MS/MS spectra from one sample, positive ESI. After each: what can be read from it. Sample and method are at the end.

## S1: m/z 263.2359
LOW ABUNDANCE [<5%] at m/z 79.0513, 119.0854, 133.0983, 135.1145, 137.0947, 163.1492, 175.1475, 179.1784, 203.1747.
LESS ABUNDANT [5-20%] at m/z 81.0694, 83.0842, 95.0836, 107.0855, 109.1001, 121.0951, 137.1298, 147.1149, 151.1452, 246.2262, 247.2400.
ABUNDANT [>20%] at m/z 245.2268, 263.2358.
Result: The ion is C18H31O+. This scan alone may not settle the call. RT 9.5 min.

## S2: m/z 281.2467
LESS ABUNDANT [5-20%] at m/z 125.1317 [C9H17+], 133.0999 [C10H13+], 135.1175, 149.1309, 151.1086, 161.1300, 165.1261 [C11H17O+], 175.1479, 179.1402, 179.1806, 207.1731 [C14H23O+], 221.2272.
ABUNDANT [>20%] at m/z 81.0694 [C6H9+], 83.0849 [C6H11+], 95.0848 [C7H11+], 97.1008 [C7H13+], 111.1167 [C8H15+], 121.1008 [C9H13+], 147.1161 [C11H15+], 245.2264 [C18H29+], 263.2372 [C18H31O+], 281.2460 [C18H33O2+ (precursor)].
Result: Ion C18H33O2+, likely [M+H]+ of C18H32O2; structure open. (p = 0.83). RT 9.5 min.

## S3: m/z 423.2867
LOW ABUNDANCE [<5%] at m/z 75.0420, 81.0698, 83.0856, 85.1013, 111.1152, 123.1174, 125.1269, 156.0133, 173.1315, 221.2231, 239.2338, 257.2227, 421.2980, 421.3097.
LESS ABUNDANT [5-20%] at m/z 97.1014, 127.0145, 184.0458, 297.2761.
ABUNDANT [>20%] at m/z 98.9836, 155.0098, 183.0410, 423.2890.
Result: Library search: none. Candidate ion formulas, none certain: C26H40NaO3+ (score 0.09, explains 65%). By mass alone: 97.1014 C7H13+. RT 9.6 min.

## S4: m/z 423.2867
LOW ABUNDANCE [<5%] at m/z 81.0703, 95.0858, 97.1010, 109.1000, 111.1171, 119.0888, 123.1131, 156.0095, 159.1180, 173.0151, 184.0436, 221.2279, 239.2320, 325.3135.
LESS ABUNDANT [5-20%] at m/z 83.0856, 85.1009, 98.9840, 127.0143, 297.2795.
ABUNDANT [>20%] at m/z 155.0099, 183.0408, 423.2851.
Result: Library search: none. Candidate ion formulas, none certain: C21H44O6P+ (score 0.74, explains 75%); C26H40NaO3+ (score 0.08, explains 70%). If right, neutral C21H43O6P, [M+H]+. Under C21H44O6P+: fragments: 183.0408 C5H12O5P+, 155.0099 C3H8O5P+, 127.0143 C2H8O4P+, 98.9840 H4O4P+, 97.1010 C7H13+, 85.1009 C6H13+, 83.0856 C6H11+. RT 9.6 min.

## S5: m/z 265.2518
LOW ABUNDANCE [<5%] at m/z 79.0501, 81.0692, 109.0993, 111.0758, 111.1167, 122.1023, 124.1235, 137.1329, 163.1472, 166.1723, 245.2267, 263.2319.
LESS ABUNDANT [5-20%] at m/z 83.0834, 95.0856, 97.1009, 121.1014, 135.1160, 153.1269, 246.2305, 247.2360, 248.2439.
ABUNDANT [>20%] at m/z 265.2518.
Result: The ion is C18H33O+. May be an in-source fragment. RT 9.6 min.

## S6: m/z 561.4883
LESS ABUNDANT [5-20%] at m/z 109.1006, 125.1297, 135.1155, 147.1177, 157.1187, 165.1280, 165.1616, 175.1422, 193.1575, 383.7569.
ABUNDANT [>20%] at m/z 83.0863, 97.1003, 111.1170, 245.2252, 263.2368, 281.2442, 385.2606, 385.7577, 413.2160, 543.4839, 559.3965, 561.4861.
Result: The ion is C36H65O4+. This scan alone may not settle the call. RT 9.6 min.

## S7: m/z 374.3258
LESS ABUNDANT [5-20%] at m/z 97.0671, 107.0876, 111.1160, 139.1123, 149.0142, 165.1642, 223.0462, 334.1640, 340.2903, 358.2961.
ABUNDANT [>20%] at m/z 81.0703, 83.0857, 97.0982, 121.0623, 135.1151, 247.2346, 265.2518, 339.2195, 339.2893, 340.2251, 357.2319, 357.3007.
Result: The ion is C21H44NO4+. Some main peaks are unassigned, so the spectrum may be mixed. RT 9.6 min.

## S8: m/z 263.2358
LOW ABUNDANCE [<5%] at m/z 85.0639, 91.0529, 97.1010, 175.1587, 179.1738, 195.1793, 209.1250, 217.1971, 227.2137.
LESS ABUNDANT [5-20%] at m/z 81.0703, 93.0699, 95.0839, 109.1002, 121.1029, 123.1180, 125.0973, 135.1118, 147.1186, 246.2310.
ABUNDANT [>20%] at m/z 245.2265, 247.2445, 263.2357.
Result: Tentatively the lipid FA 18:2 (C18H32O2, [M+H-H2O]+). RT 9.6 min.

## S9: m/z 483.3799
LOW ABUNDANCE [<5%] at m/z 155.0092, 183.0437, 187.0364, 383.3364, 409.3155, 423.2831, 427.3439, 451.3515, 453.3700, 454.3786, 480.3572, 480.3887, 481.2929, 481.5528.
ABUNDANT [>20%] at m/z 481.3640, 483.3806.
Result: Tentative composition C30H52NaO3+. This scan alone may not settle the call. RT 9.6 min.

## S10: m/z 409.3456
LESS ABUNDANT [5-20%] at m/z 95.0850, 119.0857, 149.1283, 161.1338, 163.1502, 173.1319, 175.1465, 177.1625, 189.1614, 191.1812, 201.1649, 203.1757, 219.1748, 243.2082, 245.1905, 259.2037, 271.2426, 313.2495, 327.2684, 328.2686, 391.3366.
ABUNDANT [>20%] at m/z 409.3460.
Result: Tentative composition C29H45O+. This scan alone may not settle the call. RT 9.7 min.

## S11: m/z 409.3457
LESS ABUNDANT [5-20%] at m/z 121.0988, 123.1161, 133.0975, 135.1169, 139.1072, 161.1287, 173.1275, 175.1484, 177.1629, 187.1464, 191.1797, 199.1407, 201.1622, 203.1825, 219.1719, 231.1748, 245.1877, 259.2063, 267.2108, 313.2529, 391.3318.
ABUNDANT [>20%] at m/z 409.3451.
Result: Tentative composition C29H45O+. RT 9.7 min.

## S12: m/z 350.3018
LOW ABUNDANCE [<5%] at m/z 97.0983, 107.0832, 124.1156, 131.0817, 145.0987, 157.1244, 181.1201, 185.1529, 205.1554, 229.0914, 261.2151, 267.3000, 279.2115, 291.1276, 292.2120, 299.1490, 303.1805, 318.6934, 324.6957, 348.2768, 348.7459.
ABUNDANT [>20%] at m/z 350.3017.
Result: The ion is C20H41NNaO2+. Another ion of the same compound would help confirm this. RT 9.7 min.

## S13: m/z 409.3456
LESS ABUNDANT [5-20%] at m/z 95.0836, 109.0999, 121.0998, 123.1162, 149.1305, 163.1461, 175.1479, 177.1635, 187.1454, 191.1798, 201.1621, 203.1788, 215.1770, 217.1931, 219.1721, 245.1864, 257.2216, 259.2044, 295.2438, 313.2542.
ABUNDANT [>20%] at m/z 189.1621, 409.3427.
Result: The ion is C29H45O+. RT 9.7 min.

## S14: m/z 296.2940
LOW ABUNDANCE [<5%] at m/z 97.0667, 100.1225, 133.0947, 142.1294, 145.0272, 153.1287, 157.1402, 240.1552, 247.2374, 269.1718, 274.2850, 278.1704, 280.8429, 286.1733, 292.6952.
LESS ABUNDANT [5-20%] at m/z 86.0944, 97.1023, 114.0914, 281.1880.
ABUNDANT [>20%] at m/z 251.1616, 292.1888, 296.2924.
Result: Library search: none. No formula scored well. By mass alone: 114.0914 C6H12NO+. RT 9.7 min.

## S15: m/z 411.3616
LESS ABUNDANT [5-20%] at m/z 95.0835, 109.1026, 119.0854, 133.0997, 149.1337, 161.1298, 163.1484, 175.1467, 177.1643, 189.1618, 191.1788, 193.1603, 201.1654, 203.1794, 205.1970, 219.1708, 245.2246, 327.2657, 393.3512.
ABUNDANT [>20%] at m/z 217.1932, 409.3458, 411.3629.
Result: The ion is C29H47O+. This scan alone may not settle the call. RT 9.7 min.

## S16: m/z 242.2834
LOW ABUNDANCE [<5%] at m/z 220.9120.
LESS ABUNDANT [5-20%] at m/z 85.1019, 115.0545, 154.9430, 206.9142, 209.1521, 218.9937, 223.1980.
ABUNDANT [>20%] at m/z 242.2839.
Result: Tentative composition C16H36N+. RT 9.7 min.

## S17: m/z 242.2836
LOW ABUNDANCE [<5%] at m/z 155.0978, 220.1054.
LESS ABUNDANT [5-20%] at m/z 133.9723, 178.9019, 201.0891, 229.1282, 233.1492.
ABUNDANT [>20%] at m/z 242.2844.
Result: Tentative composition C16H36N+. RT 9.8 min.

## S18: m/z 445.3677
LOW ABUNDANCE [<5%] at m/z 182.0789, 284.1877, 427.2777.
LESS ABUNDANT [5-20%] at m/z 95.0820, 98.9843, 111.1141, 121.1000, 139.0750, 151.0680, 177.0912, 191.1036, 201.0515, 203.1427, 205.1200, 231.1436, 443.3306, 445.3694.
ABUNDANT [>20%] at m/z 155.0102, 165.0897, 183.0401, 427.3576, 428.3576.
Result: The ion is C29H49O3+. This scan alone may not settle the call. RT 9.8 min.

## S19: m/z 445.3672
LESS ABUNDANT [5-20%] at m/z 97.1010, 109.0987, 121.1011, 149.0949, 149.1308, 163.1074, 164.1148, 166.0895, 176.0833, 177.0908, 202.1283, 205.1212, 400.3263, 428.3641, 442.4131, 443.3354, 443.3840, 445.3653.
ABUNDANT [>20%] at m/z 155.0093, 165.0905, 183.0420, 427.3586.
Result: The ion is C29H49O3+. This scan alone may not settle the call. RT 9.8 min.

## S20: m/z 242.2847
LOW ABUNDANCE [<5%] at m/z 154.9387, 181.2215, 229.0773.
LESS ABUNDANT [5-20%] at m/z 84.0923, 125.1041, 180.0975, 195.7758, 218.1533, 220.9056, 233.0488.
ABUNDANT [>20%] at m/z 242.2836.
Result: Tentative composition C16H36N+. This scan alone may not settle the call. RT 9.8 min.

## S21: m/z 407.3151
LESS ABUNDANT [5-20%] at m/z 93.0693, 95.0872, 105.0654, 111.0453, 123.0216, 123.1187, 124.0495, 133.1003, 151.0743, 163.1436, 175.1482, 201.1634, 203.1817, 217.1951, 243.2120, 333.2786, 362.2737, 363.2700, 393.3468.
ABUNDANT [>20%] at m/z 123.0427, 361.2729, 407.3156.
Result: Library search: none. No formula scored well. Neutral losses: C2H6O to 361.2729. By mass alone: 163.1436 C7H19N2O2+, 133.1003 C10H13+, 124.0495 C5H6N3O+, 105.0654 C3H9N2O2+, 93.0693 C7H9+. RT 9.8 min.

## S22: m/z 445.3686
LOW ABUNDANCE [<5%] at m/z 121.1006 [C9H13+], 317.2489, 376.3112.
LESS ABUNDANT [5-20%] at m/z 83.0854 [C6H11+], 97.1007 [C7H13+], 109.0976, 135.0819, 137.0938, 149.0961 [C10H13O+], 166.0942, 177.0923, 201.0496, 203.1060 [C13H15O2+], 205.1225 [C13H17O2+], 231.1389, 428.3643 [C29H48O2+•], 443.3389, 445.3681 [C29H49O3+ (precursor)].
ABUNDANT [>20%] at m/z 155.0100, 165.0897 [C10H13O2+], 183.0412, 427.3573 [C29H47O2+].
Result: Ion C29H49O3+, likely [M+H]+ of C29H48O3; structure open. Likely class: Prenol lipids. (p = 0.77). RT 9.8 min.

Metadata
Organism or sample type: Mus musculus
Instrument: Bruker impact HD (Q-TOF)
Preparation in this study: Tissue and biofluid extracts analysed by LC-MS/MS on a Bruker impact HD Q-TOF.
Treatment: saline (vehicle control)
Material: feces
Time: embryonic day 17.5
Project: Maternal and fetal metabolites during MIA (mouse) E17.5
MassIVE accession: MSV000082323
